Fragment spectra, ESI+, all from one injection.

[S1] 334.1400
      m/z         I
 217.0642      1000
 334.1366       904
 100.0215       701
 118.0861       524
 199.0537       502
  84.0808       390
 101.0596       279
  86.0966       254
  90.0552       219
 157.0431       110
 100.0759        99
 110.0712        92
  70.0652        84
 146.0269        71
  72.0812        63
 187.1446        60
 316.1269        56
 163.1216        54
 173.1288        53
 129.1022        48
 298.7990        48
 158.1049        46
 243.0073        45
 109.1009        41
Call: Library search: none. Formula: undetermined. Small ions: 118.0861 C5H12NO2+, 110.0712 C5H8N3+, 101.0596 C5H9O2+, 100.0759 C5H10NO+, 90.0552 C3H8NO2+, 86.0966 C5H12N+, 84.0808 C5H10N+, 72.0812 C4H10N+, 70.0652 C4H8N+. Commonly read as 86.0966 (leucine or isoleucine immonium), 84.0808 (lysine or pipecolate immonium), though other structures fit. Observed at 30 s.

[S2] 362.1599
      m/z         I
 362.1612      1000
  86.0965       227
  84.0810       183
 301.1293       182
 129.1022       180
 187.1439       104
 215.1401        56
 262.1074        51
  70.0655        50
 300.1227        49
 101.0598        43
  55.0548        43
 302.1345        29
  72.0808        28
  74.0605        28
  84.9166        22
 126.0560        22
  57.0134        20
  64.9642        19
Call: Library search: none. Formula: undetermined. Small ions: 129.1022 C6H13N2O+, 101.0598 C5H9O2+, 86.0965 C5H12N+, 84.0810 C5H10N+, 74.0605 C3H8NO+, 72.0808 C4H10N+, 70.0655 C4H8N+. Commonly read as 86.0965 (leucine or isoleucine immonium), 84.0810 (lysine or pipecolate immonium), 70.0655 (proline immonium), though other structures fit. Observed at 30 s.

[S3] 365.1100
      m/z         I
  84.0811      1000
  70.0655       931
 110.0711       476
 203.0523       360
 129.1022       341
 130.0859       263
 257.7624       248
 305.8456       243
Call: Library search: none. Formula candidates: C16H21N4O2S2+ (81% of fragment height). Small ions: 130.0859 C6H12NO2+, 129.1022 C6H13N2O+, 110.0711 C5H8N3+, 84.0811 C5H10N+, 70.0655 C4H8N+. Commonly read as 110.0711 (histidine immonium), 84.0811 (lysine or pipecolate immonium), 70.0655 (proline immonium), though other structures fit. Observed at 27 s.

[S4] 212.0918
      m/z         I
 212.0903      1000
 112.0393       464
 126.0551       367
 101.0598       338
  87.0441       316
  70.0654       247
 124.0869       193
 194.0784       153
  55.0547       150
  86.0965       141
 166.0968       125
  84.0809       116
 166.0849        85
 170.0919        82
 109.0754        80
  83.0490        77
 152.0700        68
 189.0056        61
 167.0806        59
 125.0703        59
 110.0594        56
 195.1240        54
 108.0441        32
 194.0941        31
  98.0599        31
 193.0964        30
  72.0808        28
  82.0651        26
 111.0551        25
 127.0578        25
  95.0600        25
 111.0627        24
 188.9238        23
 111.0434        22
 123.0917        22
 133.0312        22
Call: Ion C10H14NO4+, likely [M+H]+ of C10H13NO4; structure open. Observed at 27 s.
Peak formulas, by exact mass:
  55.0547 C4H7+
  70.0654 C4H8N+
  72.0808 C4H10N+
  82.0651 C5H8N+
  83.0490 C5H7O+
  84.0809 C5H10N+
  87.0441 C4H7O2+
  98.0599 C5H8NO+
  101.0598 C5H9O2+
  108.0441 C6H6NO+
  110.0594 C6H8NO+
  111.0434 C6H7O2+
  112.0393 C5H6NO2+
  126.0551 C6H8NO2+ (loss of C4H6O2)
  152.0700 C8H10NO2+ (loss of C2H4O2)
  212.0903 C10H14NO4+ (precursor)

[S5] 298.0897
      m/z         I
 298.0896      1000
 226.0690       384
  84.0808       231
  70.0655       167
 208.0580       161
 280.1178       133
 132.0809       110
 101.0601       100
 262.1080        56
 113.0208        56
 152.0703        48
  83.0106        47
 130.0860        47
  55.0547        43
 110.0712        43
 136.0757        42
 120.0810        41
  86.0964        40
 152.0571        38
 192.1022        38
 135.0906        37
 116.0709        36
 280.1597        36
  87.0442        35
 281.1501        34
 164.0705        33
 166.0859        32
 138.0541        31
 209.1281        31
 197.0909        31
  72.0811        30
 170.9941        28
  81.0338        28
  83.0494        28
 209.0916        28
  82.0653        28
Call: Ion formula probably C11H17NNaO7+. Observed at 29 s.
Structure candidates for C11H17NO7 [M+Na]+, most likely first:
  CC(O)=NC1C2OCC(O2)C(O)C1OC(C)C(=O)O, p=14%
  something else, p=86%
Peak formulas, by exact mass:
  55.0547 C4H7+
  70.0655 C4H8N+
  72.0811 C4H10N+
  81.0338 C5H5O+
  82.0653 C5H8N+
  83.0106 C2H4NaO2+
  83.0494 C5H7O+
  84.0808 C5H10N+
  86.0964 C5H12N+
  87.0442 C4H7O2+
  101.0601 C5H9O2+
  113.0208 C3H6NaO3+
  116.0709 C5H10NO2+
  120.0810 C8H10N+
  130.0860 C6H12NO2+
  132.0809 C9H10N+
  136.0757 C8H10NO+
  138.0541 C7H8NO2+
  152.0703 C8H10NO2+
  164.0705 C9H10NO2+
  166.0859 C9H12NO2+
  208.0580 C8H11NNaO4+ (loss of C3H6O3)
  226.0690 C8H13NNaO5+ (loss of C3H4O2)
  298.0896 C11H17NNaO7+ (precursor)

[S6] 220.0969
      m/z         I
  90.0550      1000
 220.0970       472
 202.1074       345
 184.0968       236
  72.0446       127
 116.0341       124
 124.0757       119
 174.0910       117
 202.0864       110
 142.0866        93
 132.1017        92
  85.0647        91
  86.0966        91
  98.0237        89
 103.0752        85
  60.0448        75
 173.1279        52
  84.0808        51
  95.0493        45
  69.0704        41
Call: Ion formula probably C12H14NO3+. Observed at 31 s.
Peak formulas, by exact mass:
  60.0448 C2H6NO+
  69.0704 C5H9+
  72.0446 C3H6NO+
  84.0808 C5H10N+
  85.0647 C5H9O+
  90.0550 C3H8NO2+
  95.0493 C6H7O+
  98.0237 C4H4NO2+
  116.0341 C4H6NO3+
  124.0757 C7H10NO+ (loss of C5H4O2)
  174.0910 C11H12NO+ (loss of CH2O2)
  202.0864 C12H12NO2+ (loss of H2O)
  220.0970 C12H14NO3+ (precursor)

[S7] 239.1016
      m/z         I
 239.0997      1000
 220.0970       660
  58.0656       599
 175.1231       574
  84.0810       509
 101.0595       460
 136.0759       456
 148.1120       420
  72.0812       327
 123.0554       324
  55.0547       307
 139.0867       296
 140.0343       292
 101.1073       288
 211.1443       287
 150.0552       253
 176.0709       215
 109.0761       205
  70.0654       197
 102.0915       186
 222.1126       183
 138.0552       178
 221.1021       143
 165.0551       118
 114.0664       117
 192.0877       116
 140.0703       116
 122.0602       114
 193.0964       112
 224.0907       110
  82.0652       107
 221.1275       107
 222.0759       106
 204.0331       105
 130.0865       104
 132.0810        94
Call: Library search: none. Formula: undetermined. Precursor loses NH3 to 222.0759, CH2O2 to 193.0964. Small ions: 140.0703 C7H10NO2+, 140.0343 C6H6NO3+, 139.0867 C7H11N2O+, 138.0552 C7H8NO2+, 136.0759 C8H10NO+, 132.0810 C9H10N+, 130.0865 C6H12NO2+, 123.0554 C6H7N2O+, 122.0602 C7H8NO+, 114.0664 C4H8N3O+, 109.0761 C6H9N2+, 102.0915 C5H12NO+, 101.1073 C5H13N2+, 101.0595 C5H9O2+, 84.0810 C5H10N+, 82.0652 C5H8N+, 72.0812 C4H10N+, 70.0654 C4H8N+, 58.0656 C3H8N+, 55.0547 C4H7+. Commonly read as 136.0759 (tyrosine immonium), 84.0810 (lysine or pipecolate immonium), 70.0654 (proline immonium), though other structures fit. Observed at 27 s.

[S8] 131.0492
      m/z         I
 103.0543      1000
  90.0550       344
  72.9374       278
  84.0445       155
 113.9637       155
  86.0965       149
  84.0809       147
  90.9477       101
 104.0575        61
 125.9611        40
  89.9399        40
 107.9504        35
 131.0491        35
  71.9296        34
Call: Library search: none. Formula: undetermined. Precursor loses CO to 103.0543. Small ions: 103.0543 C8H7+, 84.0809 C5H10N+. Observed at 30 s.

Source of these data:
Organism: Rattus norvegicus
Instrument: Q Exactive
Sample metadata: material: cecum; setting: site MI; extract: 50% MeOH; method: C18 reverse phase, positive mode, Q Exactive
Project: CMI - SEED - Cecum Metabolomics
